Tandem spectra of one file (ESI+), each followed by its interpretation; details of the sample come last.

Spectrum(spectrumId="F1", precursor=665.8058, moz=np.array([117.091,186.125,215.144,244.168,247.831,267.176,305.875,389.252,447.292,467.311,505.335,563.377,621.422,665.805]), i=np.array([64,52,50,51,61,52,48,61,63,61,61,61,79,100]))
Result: Reads as inorganic or metal-containing ion. A better scan would help confirm this. Retention 601 s.

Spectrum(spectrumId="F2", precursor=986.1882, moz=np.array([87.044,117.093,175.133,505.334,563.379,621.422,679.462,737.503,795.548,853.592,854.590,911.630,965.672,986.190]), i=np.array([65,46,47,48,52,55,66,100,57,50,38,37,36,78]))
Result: By mass alone: 87.044 C4H7O2+. No confident formula. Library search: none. Retention 602 s.

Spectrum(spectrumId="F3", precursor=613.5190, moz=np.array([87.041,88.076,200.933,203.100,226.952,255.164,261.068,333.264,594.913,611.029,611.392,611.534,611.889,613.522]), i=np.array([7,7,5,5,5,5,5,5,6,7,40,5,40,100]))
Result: Ion formula probably C40H69O4+. A better scan would help confirm this. Retention 602 s.

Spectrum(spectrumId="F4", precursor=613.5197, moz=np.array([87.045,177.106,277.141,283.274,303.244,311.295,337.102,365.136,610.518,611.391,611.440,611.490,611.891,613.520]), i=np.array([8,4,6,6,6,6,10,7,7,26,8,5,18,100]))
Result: Ion formula probably C40H69O4+. Retention 602 s.

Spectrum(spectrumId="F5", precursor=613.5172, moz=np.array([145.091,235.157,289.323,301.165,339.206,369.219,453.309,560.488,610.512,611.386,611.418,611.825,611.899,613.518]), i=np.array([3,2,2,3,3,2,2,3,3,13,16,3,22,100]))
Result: Ion formula probably C40H69O4+. A better scan would help confirm this. Retention 603 s.

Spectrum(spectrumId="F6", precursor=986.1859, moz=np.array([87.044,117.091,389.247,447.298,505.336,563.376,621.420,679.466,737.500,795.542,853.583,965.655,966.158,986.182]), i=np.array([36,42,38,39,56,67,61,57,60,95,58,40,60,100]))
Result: By mass alone: 117.091 C6H13O2+, 87.044 C4H7O2+. No confident formula. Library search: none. Retention 604 s.

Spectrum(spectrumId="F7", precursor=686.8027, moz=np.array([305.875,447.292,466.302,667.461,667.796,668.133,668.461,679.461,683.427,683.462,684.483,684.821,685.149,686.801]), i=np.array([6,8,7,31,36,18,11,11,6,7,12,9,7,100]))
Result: No confident formula. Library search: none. Retention 605 s.

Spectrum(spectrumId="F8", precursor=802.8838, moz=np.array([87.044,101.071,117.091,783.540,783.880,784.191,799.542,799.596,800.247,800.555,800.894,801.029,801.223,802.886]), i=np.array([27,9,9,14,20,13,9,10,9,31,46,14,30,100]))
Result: By mass alone: 117.091 C6H13O2+, 101.071 C4H9N2O+, 87.044 C4H7O2+. No confident formula. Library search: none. Retention 606 s.

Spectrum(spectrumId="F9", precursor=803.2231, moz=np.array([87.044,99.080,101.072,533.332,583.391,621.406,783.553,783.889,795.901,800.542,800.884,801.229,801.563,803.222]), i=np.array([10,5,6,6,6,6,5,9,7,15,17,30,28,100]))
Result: By mass alone: 99.080 C6H11O+, 87.044 C4H7O2+. No confident formula. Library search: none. Retention 610 s.

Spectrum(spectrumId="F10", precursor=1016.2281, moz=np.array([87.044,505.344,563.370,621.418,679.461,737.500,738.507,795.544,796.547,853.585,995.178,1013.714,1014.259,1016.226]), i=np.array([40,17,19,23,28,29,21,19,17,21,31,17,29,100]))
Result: By mass alone: 87.044 C4H7O2+. No confident formula. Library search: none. Retention 611 s.

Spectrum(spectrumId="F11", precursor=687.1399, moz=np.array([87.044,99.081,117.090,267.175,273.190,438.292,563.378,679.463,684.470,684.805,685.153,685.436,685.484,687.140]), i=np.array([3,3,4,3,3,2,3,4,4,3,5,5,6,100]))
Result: By mass alone: 87.044 C4H7O2+. No confident formula. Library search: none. Retention 612 s.

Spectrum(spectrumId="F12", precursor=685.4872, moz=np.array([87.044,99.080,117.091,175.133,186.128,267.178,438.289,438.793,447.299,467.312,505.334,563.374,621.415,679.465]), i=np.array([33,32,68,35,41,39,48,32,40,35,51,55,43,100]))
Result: By mass alone: 117.091 C6H13O2+, 99.080 C6H11O+, 87.044 C4H7O2+. No confident formula. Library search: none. Retention 612 s.

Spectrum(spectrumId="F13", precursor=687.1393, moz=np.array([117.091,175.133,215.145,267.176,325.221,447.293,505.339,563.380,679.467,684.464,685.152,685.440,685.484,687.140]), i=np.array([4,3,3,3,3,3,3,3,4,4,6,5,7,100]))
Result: By mass alone: 117.091 C6H13O2+. No confident formula. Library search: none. Retention 613 s.

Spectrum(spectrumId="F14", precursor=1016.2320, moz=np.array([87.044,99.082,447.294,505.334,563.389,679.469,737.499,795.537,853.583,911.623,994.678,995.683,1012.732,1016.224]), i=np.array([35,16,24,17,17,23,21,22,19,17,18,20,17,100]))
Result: By mass alone: 87.044 C4H7O2+. No confident formula. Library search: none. Retention 613 s.

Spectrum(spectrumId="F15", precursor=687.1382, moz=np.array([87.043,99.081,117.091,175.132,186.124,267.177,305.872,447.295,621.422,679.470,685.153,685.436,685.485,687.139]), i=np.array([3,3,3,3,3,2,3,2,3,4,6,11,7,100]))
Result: By mass alone: 117.091 C6H13O2+, 99.081 C6H11O+. No confident formula. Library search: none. Retention 614 s.

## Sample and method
Sample origin: Homo sapiens
Instrument: maXis
Material: feces
Study: Danone fermentation study
